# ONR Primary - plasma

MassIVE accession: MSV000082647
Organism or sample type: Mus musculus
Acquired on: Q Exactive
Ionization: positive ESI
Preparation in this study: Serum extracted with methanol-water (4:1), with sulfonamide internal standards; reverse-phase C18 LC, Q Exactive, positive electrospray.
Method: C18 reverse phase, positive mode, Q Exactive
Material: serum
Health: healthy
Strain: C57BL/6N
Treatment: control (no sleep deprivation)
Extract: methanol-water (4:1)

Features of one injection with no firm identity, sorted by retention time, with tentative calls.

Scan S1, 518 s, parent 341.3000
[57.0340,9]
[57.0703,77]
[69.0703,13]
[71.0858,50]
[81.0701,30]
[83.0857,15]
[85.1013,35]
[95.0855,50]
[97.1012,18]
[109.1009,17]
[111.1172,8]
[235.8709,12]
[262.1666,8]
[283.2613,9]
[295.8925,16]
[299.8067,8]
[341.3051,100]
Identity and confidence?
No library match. Formula: undetermined. Fragments with one fitting formula: 111.1172 C8H15+, 109.1009 C8H13+, 97.1012 C7H13+, 95.0855 C7H11+, 85.1013 C6H13+, 83.0857 C6H11+, 81.0701 C6H9+, 71.0858 C5H11+, 69.0703 C5H9+, 57.0703 C4H9+, 57.0340 C3H5O+.

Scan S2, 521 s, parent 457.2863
[57.0704,6] "C4H9+"
[69.0703,5] "C5H9+"
[95.0854,7] "C7H11+"
[289.0986,7] "C16H18O3P+"
[345.1615,39] "C20H26O3P+"
[346.1652,5]
[401.2238,100] "C24H34O3P+ (C4H8 lost)"
[402.2274,5]
[439.3573,6]
[457.2825,8] "precursor"
What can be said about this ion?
Ion formula probably C28H42O3P+. (p = 0.71).
Chance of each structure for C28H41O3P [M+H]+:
  CC(C)(C)c1cc(C(C)(C)C)c2op(O)oc3c(C(C)(C)C)cc(C(C)(C)C)cc3c2c1: 27%
  other: 73%

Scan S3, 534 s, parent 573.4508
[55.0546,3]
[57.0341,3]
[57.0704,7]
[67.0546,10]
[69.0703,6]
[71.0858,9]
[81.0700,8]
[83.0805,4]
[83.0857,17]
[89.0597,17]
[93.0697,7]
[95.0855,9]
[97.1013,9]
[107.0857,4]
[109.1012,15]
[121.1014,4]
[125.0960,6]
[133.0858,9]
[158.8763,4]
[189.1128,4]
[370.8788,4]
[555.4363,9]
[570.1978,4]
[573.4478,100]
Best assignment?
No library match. Formula: undetermined. Fragments with one fitting formula: 133.0858 C6H13O3+, 125.0960 C8H13O+, 121.1014 C9H13+, 109.1012 C8H13+, 107.0857 C8H11+, 97.1013 C7H13+, 95.0855 C7H11+, 93.0697 C7H9+, 89.0597 C4H9O2+, 83.0857 C6H11+, 81.0700 C6H9+, 71.0858 C5H11+, 69.0703 C5H9+, 67.0546 C5H7+, 57.0704 C4H9+, 55.0546 C4H7+. Possible markers: 133.0858 (polyethylene glycol unit), 89.0597 (polyethylene glycol unit).

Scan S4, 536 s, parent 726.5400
[51.0612,5]
[55.0546,5] "C4H7+"
[57.0340,50] "C3H5O+"
[57.0704,90] "C4H9+"
[59.0496,99] "C3H7O+"
[67.0546,9] "C5H7+"
[69.0703,5] "C5H9+"
[69.9807,5]
[71.0858,100] "C5H11+"
[81.0701,8] "C6H9+"
[85.1012,57] "C6H13+"
[87.0440,8] "C4H7O2+"
[89.0596,9]
[95.0856,6] "C7H11+"
[101.0600,5] "C5H9O2+"
[115.0759,6] "C6H11O2+"
[116.0457,5]
[117.0911,22] "C6H13O2+"
[121.1011,6] "C9H13+"
[133.0852,5]
[167.9563,5]
[175.1329,5] "C9H19O3+"
[180.1579,5]
[252.0654,5]
[268.3261,6]
[410.3030,6] "C20H45NO5P+"
[585.5206,38]
What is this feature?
Ion formula probably C41H77NO7P+. (p = 0.82)

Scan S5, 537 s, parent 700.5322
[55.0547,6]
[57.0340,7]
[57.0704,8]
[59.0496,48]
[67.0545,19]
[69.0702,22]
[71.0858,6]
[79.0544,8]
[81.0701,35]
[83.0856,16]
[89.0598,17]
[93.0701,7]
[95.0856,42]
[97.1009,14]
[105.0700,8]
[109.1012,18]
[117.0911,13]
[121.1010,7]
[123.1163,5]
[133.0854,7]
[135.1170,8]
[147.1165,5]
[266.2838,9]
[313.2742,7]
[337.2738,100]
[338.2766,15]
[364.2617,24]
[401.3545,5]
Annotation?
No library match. Formula: undetermined. Fragments with one fitting formula: 135.1170 C10H15+, 123.1163 C9H15+, 121.1010 C9H13+, 117.0911 C6H13O2+, 109.1012 C8H13+, 105.0700 C8H9+, 97.1009 C7H13+, 95.0856 C7H11+, 93.0701 C7H9+, 89.0598 C4H9O2+, 83.0856 C6H11+, 81.0701 C6H9+, 79.0544 C6H7+, 71.0858 C5H11+, 69.0702 C5H9+, 67.0545 C5H7+, 59.0496 C3H7O+, 57.0704 C4H9+, 57.0340 C3H5O+, 55.0547 C4H7+. Possible markers: 89.0598 (polyethylene glycol unit).

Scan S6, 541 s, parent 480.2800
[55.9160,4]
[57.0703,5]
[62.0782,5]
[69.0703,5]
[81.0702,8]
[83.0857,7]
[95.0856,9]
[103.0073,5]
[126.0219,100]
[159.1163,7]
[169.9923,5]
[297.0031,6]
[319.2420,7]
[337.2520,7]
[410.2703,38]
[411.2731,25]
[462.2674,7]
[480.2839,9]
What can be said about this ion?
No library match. Formula: undetermined. Fragments with one fitting formula: 159.1163 C12H15+, 95.0856 C7H11+, 83.0857 C6H11+, 81.0702 C6H9+, 69.0703 C5H9+.

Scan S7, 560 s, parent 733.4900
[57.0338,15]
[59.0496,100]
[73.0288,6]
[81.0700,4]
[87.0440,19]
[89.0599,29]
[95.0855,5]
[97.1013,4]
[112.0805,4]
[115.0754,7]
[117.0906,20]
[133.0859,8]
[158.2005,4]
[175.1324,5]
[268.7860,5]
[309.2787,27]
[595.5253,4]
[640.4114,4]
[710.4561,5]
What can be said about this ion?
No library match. Tentative formulas, best first: C42H69O10+ 0.20; C41H70N2O7P+ 0.08. Fragments with one fitting formula: 133.0859 C6H13O3+, 117.0906 C6H13O2+, 115.0754 C6H11O2+, 89.0599 C4H9O2+, 87.0440 C4H7O2+, 73.0288 C3H5O2+, 59.0496 C3H7O+, 57.0338 C3H5O+. Possible markers: 89.0599 (polyethylene glycol unit).

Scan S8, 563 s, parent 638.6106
[59.0496,29] "C3H7O+"
[88.0760,17]
[89.0600,4]
[106.0863,16]
[117.0916,5] "C6H13O2+"
[119.0855,17] "C9H11+"
[270.2412,5]
[311.2927,4]
[326.3061,5] "C20H40NO2+"
[354.3368,100] "C22H44NO2+"
[382.3665,7] "C24H48NO2+"
Best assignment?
Ion formula probably C40H80NO4+. This scan alone may not settle the call. (p = 0.75)

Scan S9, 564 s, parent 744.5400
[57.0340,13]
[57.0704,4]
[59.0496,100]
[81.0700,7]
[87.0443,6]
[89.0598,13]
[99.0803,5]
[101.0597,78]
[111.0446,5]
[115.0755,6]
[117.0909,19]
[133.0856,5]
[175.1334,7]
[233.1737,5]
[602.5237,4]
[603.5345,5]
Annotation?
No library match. Tentative formulas, best first: C44H74NO8+ 0.82. If right, neutral C44H73NO8, [M+H]+. If C44H74NO8+: fragments: 603.5345 C39H71O4+, 175.1334 C9H19O3+, 117.0909 C6H13O2+, 115.0755 C6H11O2+, 111.0446 C6H7O2+, 101.0597 C5H9O2+, 99.0803 C6H11O+, 87.0443 C4H7O2+, 81.0700 C6H9+, 59.0496 C3H7O+, 57.0704 C4H9+, 57.0340 C3H5O+.

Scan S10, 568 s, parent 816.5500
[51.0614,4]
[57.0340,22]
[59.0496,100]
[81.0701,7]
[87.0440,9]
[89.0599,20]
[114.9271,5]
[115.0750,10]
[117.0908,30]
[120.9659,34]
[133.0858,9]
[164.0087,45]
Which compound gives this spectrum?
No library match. Formula: undetermined. Fragments with one fitting formula: 133.0858 C6H13O3+, 117.0908 C6H13O2+, 115.0750 C6H11O2+, 89.0599 C4H9O2+, 87.0440 C4H7O2+, 81.0701 C6H9+, 59.0496 C3H7O+, 57.0340 C3H5O+. Possible markers: 89.0599 (polyethylene glycol unit).

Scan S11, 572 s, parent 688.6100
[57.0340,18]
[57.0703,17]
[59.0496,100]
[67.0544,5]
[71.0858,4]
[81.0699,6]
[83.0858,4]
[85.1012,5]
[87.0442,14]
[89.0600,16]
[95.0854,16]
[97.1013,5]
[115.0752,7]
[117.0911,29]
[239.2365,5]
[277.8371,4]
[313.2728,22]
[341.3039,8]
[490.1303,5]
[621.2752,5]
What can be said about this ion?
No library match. Tentative formulas, best first: C40H82NO7+ 0.39. Fragments with one fitting formula: 117.0911 C6H13O2+, 115.0752 C6H11O2+, 95.0854 C7H11+, 89.0600 C4H9O2+, 87.0442 C4H7O2+, 81.0699 C6H9+, 67.0544 C5H7+, 59.0496 C3H7O+, 57.0703 C4H9+, 57.0340 C3H5O+. Possible markers: 89.0600 (polyethylene glycol unit).

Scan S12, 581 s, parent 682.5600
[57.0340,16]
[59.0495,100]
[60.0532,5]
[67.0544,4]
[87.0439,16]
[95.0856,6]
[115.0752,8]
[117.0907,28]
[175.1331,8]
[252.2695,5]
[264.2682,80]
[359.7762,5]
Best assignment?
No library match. Tentative formulas, best first: C40H76NO7+ 0.58. If right, neutral C40H75NO7, [M+H]+. If C40H76NO7+: fragments: 264.2682 C18H34N+, 252.2695 C17H34N+, 175.1331 C9H19O3+, 117.0907 C6H13O2+, 115.0752 C6H11O2+, 95.0856 C7H11+, 87.0439 C4H7O2+, 67.0544 C5H7+, 59.0495 C3H7O+, 57.0340 C3H5O+.

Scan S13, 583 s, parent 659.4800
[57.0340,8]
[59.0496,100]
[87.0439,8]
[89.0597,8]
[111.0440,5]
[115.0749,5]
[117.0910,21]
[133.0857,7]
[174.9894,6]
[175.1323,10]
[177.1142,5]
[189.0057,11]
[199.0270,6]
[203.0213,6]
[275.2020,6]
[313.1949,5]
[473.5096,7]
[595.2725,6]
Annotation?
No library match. Formula: undetermined. Fragments with one fitting formula: 133.0857 C6H13O3+, 117.0910 C6H13O2+, 111.0440 C6H7O2+, 89.0597 C4H9O2+, 87.0439 C4H7O2+, 59.0496 C3H7O+, 57.0340 C3H5O+.

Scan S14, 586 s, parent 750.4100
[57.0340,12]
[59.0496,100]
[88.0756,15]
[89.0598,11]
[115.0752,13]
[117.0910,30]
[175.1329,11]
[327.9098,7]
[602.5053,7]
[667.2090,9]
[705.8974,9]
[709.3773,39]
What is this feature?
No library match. Formula: undetermined. Fragments with one fitting formula: 117.0910 C6H13O2+, 115.0752 C6H11O2+, 89.0598 C4H9O2+, 88.0756 C4H10NO+, 59.0496 C3H7O+, 57.0340 C3H5O+.

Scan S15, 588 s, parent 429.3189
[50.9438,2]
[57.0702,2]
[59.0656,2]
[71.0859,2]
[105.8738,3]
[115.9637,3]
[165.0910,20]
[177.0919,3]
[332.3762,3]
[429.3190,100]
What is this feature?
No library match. Formula: undetermined. Fragments with one fitting formula: 71.0859 C5H11+, 57.0702 C4H9+.
